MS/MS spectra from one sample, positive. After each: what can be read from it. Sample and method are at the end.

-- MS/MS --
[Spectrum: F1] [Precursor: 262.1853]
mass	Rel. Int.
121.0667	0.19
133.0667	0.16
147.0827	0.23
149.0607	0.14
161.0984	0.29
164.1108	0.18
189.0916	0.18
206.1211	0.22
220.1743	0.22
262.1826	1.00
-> Neutral losses: C2H2O to 220.1743, C4H8 to 206.1211. RT = 796 s

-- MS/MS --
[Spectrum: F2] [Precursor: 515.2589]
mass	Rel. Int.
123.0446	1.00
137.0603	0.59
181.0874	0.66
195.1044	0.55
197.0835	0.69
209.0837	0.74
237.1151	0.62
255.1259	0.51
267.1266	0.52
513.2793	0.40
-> Low-mass fragments fit 123.0446 C7H7O2+. RT = 790 s

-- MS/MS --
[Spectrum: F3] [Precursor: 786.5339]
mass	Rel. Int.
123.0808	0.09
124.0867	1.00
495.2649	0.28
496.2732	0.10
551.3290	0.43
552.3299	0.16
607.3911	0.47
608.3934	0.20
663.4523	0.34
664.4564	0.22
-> No confident match or formula. RT = 673 s

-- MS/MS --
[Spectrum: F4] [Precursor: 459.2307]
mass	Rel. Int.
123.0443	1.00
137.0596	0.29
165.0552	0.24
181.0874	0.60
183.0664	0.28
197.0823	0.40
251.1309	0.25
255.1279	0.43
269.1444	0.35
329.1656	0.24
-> Low-mass fragments fit 123.0443 C7H7O2+. Tentative formulas, best first: C25H35N2O4S+ 0.13. RT = 758 s

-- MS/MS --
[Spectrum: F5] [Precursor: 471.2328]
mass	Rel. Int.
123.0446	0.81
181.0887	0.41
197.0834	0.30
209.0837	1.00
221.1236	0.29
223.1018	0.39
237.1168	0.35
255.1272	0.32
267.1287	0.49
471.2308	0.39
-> Low-mass fragments fit 123.0446 C7H7O2+. RT = 780 s

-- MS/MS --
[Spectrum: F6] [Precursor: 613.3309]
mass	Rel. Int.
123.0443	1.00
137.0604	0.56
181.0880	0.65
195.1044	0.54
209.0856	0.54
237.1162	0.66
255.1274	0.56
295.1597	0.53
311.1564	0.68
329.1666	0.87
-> Low-mass fragments fit 137.0604 C8H9O2+, 123.0443 C7H7O2+. RT = 771 s

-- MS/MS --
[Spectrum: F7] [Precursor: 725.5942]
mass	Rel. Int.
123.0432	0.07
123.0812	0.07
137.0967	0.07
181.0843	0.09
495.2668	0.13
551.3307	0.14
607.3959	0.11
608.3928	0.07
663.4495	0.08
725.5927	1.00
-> Low-mass fragments fit 137.0967 C9H13O+. RT = 688 s

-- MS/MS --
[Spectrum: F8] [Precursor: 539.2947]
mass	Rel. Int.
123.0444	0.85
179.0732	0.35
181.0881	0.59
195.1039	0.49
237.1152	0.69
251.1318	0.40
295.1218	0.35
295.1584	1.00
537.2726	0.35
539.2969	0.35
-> Low-mass fragments fit 123.0444 C7H7O2+. RT = 762 s

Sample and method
Source: Homo sapiens
Instrument: maXis
Study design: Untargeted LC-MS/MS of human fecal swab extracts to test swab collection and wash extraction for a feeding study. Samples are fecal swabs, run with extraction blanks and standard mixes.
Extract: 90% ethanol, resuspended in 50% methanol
Material: feces (swab extract)
Method: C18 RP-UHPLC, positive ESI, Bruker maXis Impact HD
Data set: feeding study
